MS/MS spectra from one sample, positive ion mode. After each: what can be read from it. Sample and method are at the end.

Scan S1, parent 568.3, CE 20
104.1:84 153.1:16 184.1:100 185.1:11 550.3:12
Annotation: Ion formula probably C30H51NO7P+. This scan alone may not settle the call. tR 272 s.

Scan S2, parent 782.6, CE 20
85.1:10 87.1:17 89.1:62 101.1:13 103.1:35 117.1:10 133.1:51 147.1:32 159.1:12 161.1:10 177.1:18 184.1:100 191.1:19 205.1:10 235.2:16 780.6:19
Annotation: Ion formula probably C44H79NO8P+. What was isolated is the M+2 isotope of that ion. tR 304 s.

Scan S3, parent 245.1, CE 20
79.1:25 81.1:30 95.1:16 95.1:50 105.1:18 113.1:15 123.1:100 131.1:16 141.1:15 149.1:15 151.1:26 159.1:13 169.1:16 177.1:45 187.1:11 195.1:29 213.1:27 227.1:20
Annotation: Ion formula C12H21O5+; adduct and structure open. Another ion of the same compound would help confirm this. tR 218 s.

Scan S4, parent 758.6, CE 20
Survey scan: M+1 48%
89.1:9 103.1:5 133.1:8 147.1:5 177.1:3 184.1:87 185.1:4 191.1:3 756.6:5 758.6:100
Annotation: Ion formula C42H81NO8P+; adduct and structure open. This scan alone may not settle the call. tR 332 s.

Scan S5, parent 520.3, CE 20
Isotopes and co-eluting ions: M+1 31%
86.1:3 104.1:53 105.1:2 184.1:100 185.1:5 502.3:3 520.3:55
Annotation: Ion formula probably C26H50NO9+. The call may need more than this one scan. tR 264 s.

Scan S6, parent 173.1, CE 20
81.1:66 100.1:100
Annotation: Ion formula C8H13O4+; adduct and structure open. This scan alone may not settle the call. tR 211 s.

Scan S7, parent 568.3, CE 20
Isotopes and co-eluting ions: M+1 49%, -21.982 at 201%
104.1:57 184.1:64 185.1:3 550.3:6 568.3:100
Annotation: Ion C30H50NO9+, likely [M+H]+ of C30H49NO9; structure open. Class: Steroids and steroid derivatives. This scan alone may not settle the call. Confidence 0.88. tR 337 s.
Chance of each structure for C30H49NO9 [M+H]+: CC(CCC(N)=O)C1CCC2C3CCC4CC(OC5OC(C(=O)O)C(O)C(O)C5O)CCC4(C)C3CC(O)C12C (in silico): 0.16; something else: 0.84

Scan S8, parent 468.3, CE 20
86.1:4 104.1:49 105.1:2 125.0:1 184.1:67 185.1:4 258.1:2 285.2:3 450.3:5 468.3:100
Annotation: Ion formula probably C26H44NO6+. What was isolated is the M+2 isotope of that ion. tR 337 s.

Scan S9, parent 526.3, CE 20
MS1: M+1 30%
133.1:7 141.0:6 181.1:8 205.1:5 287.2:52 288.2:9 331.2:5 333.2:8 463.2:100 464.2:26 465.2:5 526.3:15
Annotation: Ion formula C26H40NO10+; adduct and structure open. This scan alone may not settle the call. Confidence 0.91. tR 253 s.

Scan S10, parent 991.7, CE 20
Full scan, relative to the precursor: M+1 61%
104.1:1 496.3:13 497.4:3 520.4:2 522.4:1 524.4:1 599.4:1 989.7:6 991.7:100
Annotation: Ion formula C48H101N2O14P2+; adduct and structure open. This scan alone may not settle the call. Confidence 0.95. tR 267 s.

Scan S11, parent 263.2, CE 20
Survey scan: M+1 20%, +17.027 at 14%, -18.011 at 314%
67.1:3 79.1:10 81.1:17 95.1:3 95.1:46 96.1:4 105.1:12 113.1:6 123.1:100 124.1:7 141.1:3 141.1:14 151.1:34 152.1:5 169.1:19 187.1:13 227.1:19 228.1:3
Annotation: Ion formula probably C15H23N2S+. The call may need more than this one scan. tR 221 s.

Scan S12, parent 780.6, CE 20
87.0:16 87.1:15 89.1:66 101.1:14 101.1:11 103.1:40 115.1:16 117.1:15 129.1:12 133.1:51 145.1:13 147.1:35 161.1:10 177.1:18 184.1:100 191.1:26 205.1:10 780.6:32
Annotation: Ion formula C42H80NNaO8P+; adduct and structure open. Another ion of the same compound would help confirm this. The spectrum may be mixed. tR 253 s.

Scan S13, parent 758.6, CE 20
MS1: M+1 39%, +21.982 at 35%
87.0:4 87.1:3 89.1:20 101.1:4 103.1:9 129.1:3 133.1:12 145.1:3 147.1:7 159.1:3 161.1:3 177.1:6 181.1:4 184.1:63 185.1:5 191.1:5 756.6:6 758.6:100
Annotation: Ion formula C42H81NO8P+; adduct and structure open. This scan alone may not settle the call. tR 253 s.

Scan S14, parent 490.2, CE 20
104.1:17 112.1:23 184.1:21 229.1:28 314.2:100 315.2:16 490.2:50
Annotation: Ion formula probably C22H33N3NaO8+. Another ion of the same compound would help confirm this. Confidence 0.86. tR 321 s.

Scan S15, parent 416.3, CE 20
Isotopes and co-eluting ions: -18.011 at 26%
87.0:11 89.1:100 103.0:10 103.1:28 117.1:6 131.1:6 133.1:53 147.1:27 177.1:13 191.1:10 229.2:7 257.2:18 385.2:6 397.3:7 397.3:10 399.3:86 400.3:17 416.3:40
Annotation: Ion formula C18H42NO9+; adduct and structure open. This scan alone may not settle the call. tR 146 s.

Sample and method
Species: Homo sapiens
MS platform: Bruker Impact II QqTOF
Method: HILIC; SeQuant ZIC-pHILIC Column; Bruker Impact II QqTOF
Material: serum
Clinical group: compensated NAFLD-related cirrhosis
Sample: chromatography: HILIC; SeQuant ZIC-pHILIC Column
Dataset: Cirrhosis-related metabolomics study
